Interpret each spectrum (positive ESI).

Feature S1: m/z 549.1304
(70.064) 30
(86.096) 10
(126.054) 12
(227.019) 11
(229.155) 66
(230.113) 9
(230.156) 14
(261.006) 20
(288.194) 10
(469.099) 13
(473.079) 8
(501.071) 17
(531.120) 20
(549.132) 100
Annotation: Precursor loses H2O to 531.120. By mass alone: 86.096 C5H12N+, 70.064 C4H8N+. Commonly read as 70.064 (proline immonium), though other structures fit. Tentative formulas, best first: C20H29N4O10S2+ (score 0.20, explains 100%). RT = 394 s

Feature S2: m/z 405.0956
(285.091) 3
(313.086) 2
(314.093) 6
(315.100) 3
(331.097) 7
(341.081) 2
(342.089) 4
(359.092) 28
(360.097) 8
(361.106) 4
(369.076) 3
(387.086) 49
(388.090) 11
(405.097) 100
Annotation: Ion C23H17O7+, likely [M+H]+ of C23H16O7; structure open. Confidence 0.86. RT = 395 s.
Candidates for C23H16O7 [M+H]+, with the chance of each: 0.08 Cc1c(O)c(C)c(C(=O)O)c2c1Oc1cc(O)ccc1C21OC(=O)c2ccccc21 | 0.04 Cc1c(O)ccc2c1Oc1c(ccc(O)c1C)C21OC(=O)c2c(C(=O)O)cccc21 | 0.03 Cc1c(C)c2c(c(C(=O)O)c1O)Oc1cc(O)ccc1C21OC(=O)c2ccccc21 | 0.85 other
Fragment ions: 405.097 C23H17O7+ (precursor) | 387.086 C23H15O6+ loss of H2O | 361.106 C22H17O5+ loss of CO2 | 341.081 C22H13O4+ loss of CH2O2 + H2O | 331.097 C21H15O4+ loss of C2H2O3 | 315.100 C21H15O3+ loss of C2H2O4 | 314.093 C21H14O3+• | 313.086 C21H13O3+ loss of C2H4O4 | 285.091 C20H13O2+

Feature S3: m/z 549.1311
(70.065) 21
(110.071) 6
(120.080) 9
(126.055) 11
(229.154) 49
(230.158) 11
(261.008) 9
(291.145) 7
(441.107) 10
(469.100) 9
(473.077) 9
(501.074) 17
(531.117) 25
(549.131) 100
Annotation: By mass alone: 126.055 C6H8NO2+, 120.080 C8H10N+, 110.071 C5H8N3+, 70.065 C4H8N+. Commonly read as 120.080 (phenylalanine immonium), 70.065 (proline immonium), though other structures fit. RT = 395 s

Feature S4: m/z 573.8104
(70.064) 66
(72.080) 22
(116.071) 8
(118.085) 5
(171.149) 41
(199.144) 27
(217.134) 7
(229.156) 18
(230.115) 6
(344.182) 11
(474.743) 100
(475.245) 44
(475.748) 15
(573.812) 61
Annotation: By mass alone: 171.149 C9H19N2O+, 118.085 C5H12NO2+, 116.071 C5H10NO2+, 72.080 C4H10N+. RT = 396 s

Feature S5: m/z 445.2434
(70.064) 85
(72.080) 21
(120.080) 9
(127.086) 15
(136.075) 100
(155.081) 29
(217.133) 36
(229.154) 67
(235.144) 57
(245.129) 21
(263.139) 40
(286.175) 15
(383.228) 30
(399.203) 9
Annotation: By mass alone: 155.081 C7H11N2O2+, 136.075 C8H10NO+, 120.080 C8H10N+, 72.080 C4H10N+, 70.064 C4H8N+. Commonly read as 136.075 (tyrosine immonium), 70.064 (proline immonium), though other structures fit. Tentative formulas, best first: C23H33N4O5+ (score 0.20, explains 87%). RT = 396 s

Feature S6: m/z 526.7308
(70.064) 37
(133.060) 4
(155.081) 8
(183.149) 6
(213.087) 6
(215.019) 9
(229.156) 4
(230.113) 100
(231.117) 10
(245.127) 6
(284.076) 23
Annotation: By mass alone: 155.081 C7H11N2O2+, 70.064 C4H8N+. Commonly read as 70.064 (proline immonium), though other structures fit. RT = 397 s

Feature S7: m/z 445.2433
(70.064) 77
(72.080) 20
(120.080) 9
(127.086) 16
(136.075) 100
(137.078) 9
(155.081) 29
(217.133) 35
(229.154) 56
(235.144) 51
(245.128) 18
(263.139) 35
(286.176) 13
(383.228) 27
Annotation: By mass alone: 155.081 C7H11N2O2+, 136.075 C8H10NO+, 127.086 C6H11N2O+, 120.080 C8H10N+, 70.064 C4H8N+. Commonly read as 136.075 (tyrosine immonium), 70.064 (proline immonium), though other structures fit. Tentative formulas, best first: C23H33N4O5+ (score 0.25, explains 87%). RT = 397 s

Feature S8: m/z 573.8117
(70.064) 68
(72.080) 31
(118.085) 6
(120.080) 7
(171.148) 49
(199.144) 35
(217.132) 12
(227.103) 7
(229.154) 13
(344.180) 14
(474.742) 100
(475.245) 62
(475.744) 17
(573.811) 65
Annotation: By mass alone: 171.148 C9H19N2O+, 120.080 C8H10N+. RT = 398 s

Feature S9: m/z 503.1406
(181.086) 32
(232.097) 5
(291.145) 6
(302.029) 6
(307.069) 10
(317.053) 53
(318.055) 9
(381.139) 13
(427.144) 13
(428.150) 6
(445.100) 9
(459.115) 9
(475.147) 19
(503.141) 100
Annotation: Ion C23H27N4O5S2+, likely [M+H]+ of C23H26N4O5S2; structure open. Confidence 0.71. RT = 399 s.
Fragment ions: 503.141 C23H27N4O5S2+ (precursor) | 307.069 C15H17NO2S2+• | 302.029 C15H12NO2S2+ | 181.086 C10H13O3+

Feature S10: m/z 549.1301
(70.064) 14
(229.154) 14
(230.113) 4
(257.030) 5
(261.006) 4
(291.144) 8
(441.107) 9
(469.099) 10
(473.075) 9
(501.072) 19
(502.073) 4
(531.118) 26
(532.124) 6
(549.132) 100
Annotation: Precursor loses H2O to 531.118. By mass alone: 70.064 C4H8N+. Commonly read as 70.064 (proline immonium), though other structures fit. RT = 399 s

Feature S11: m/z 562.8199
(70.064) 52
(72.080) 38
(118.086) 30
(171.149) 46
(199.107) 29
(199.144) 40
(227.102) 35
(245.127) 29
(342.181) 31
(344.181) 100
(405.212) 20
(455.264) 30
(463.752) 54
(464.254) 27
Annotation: By mass alone: 171.149 C9H19N2O+, 118.086 C5H12NO2+, 70.064 C4H8N+. Commonly read as 70.064 (proline immonium), though other structures fit. RT = 400 s

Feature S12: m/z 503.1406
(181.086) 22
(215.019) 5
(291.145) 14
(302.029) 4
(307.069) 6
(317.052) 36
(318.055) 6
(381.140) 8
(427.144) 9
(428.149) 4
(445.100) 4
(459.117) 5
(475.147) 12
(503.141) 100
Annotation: Tentative composition C23H27N4O5S2+. Confidence 0.71. RT = 400 s.
Fragment ions: 503.141 C23H27N4O5S2+ (precursor) | 445.100 C22H23NO5S2+• | 302.029 C15H12NO2S2+ | 181.086 C10H13O3+

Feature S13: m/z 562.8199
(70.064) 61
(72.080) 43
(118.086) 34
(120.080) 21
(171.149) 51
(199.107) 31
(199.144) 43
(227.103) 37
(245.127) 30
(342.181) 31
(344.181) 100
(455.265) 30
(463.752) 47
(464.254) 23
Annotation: By mass alone: 171.149 C9H19N2O+, 120.080 C8H10N+, 118.086 C5H12NO2+. Commonly read as 120.080 (phenylalanine immonium), though other structures fit. RT = 402 s

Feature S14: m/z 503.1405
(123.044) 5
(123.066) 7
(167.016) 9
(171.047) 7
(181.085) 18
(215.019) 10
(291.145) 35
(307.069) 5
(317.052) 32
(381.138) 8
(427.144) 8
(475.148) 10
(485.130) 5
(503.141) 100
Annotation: Tentative composition C23H27N4O5S2+. A better scan would help confirm this. Confidence 0.69. RT = 402 s.
Fragment ions: 503.141 C23H27N4O5S2+ (precursor) | 485.130 C23H25N4O4S2+ loss of H2O | 381.138 C22H23NO3S+• | 307.069 C17H11N2O4+ | 181.085 C10H13O3+ | 171.047 C8H11O2S+ | 167.016 C8H7O2S+ | 123.066 C5H7N4+ | 123.044 C7H7O2+

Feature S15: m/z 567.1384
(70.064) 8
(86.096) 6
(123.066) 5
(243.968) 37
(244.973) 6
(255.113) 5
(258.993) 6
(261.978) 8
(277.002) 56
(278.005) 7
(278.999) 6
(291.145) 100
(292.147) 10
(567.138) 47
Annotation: By mass alone: 123.066 C5H7N4+, 86.096 C5H12N+, 70.064 C4H8N+. RT = 402 s

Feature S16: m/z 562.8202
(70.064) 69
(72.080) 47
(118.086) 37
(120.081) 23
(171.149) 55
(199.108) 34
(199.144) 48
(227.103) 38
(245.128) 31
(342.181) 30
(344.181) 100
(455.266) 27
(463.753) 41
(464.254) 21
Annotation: By mass alone: 171.149 C9H19N2O+, 120.081 C8H10N+, 118.086 C5H12NO2+, 72.080 C4H10N+, 70.064 C4H8N+. Commonly read as 120.081 (phenylalanine immonium), 70.064 (proline immonium), though other structures fit. RT = 403 s

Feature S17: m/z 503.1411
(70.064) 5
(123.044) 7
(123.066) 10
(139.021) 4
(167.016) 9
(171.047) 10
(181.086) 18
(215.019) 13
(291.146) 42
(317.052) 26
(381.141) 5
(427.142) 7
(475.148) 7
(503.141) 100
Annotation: Tentative composition C23H27N4O5S2+. A better scan would help confirm this. Confidence 0.69. RT = 403 s.
Fragment ions: 503.141 C23H27N4O5S2+ (precursor) | 427.142 C21H23N4O4S+ loss of C2H4OS | 317.052 C14H13N4OS2+ | 291.146 C16H21NO4+• | 171.047 C8H11O2S+ | 167.016 C8H7O2S+ | 139.021 C7H7OS+ | 123.066 C5H7N4+ | 123.044 C7H7O2+ | 70.064 C4H8N+

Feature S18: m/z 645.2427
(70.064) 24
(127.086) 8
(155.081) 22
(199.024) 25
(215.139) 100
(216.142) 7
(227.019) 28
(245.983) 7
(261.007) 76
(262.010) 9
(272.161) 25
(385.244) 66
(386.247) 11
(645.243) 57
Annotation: By mass alone: 155.081 C7H11N2O2+, 127.086 C6H11N2O+, 70.064 C4H8N+. Commonly read as 70.064 (proline immonium), though other structures fit. RT = 405 s

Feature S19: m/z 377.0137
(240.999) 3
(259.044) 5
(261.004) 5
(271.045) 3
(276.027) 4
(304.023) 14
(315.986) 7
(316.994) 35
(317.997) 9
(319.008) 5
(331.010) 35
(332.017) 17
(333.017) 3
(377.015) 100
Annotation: Unassigned. RT = 407 s

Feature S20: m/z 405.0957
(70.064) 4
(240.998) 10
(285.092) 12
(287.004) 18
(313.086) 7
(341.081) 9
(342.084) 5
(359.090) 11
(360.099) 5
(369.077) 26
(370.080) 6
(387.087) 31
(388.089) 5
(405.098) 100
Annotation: Precursor loses CH2O2 to 359.090. By mass alone: 70.064 C4H8N+. RT = 407 s

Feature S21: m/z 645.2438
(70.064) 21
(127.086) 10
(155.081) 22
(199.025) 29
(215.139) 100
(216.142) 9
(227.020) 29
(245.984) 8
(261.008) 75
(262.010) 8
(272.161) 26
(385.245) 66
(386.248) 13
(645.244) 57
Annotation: By mass alone: 155.081 C7H11N2O2+, 127.086 C6H11N2O+, 70.064 C4H8N+. Commonly read as 70.064 (proline immonium), though other structures fit. RT = 408 s

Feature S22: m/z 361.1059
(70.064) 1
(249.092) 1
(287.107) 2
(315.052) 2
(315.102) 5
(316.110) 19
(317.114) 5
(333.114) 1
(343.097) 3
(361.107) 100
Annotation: Ion C22H17O5+, likely [M+H]+ of C22H16O5; structure open. RT = 409 s

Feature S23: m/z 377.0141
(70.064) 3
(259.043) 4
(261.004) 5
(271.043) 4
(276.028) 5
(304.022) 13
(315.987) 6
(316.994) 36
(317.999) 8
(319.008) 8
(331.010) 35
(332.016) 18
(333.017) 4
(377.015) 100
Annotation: Precursor loses C2H4O2 to 316.994. By mass alone: 70.064 C4H8N+. RT = 409 s

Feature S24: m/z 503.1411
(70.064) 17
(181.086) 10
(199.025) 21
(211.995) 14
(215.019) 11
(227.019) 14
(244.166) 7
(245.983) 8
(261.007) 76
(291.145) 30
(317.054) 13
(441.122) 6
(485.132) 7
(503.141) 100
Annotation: Tentative composition C23H27N4O5S2+. A better scan would help confirm this. Confidence 0.68. RT = 409 s.
Fragment ions: 503.141 C23H27N4O5S2+ (precursor) | 441.122 C21H21N4O5S+ loss of C2H6S | 211.995 C9H8O2S2+• | 181.086 C10H13O3+ | 70.064 C4H8N+

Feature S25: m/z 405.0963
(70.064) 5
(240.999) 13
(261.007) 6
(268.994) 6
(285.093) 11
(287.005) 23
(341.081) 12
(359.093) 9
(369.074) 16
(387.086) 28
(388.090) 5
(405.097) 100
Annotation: Precursor loses H2O to 387.086, 2 H2O to 369.074, CH2O2 + H2O to 341.081. By mass alone: 70.064 C4H8N+. Commonly read as 70.064 (proline immonium), though other structures fit. Tentative formulas, best first: C15H23N2O7P2+ (score 0.13, explains 76%). RT = 409 s

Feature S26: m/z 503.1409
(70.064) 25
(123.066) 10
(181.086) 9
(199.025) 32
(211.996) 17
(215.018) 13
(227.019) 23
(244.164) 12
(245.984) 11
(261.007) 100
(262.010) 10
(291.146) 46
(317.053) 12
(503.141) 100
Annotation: Tentative composition C23H27N4O5S2+. A better scan would help confirm this. Confidence 0.69. RT = 411 s.
Fragment ions: 503.141 C23H27N4O5S2+ (precursor) | 317.053 C16H15NO2S2+• | 291.146 C16H21NO4+• | 211.996 C9H8O2S2+• | 181.086 C10H13O3+ | 123.066 C5H7N4+ | 70.064 C4H8N+

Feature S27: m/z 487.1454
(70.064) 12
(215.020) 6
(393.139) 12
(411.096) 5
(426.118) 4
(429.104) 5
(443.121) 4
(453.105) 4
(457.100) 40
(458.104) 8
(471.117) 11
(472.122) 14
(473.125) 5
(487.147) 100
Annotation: Not annotated. RT = 411 s

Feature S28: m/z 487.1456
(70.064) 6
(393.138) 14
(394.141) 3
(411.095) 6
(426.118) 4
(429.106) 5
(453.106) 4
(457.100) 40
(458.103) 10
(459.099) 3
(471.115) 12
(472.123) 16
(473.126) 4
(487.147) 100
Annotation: By mass alone: 70.064 C4H8N+. RT = 413 s

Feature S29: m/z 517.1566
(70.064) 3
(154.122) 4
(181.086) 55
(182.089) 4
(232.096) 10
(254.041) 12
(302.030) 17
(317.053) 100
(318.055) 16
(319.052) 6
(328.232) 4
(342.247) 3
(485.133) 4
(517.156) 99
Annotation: Tentative composition C24H29N4O5S2+. Confidence 0.77. RT = 413 s.
Fragment ions: 517.156 C24H29N4O5S2+ (precursor) | 317.053 C16H15NO2S2+• | 302.030 C15H12NO2S2+ | 254.041 C10H12N3OS2+ | 232.096 C13H14NO3+ | 181.086 C10H13O3+

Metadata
Source: Burkholderia cenocepacia
MS platform: impact II
Sample: genotype: wild type; strain: J2315; method: positive mode, impact II; medium: M9 minimal medium; extract: C18 SPE
Dataset: 04142022 B.cenocepacia pigment specific metabolism
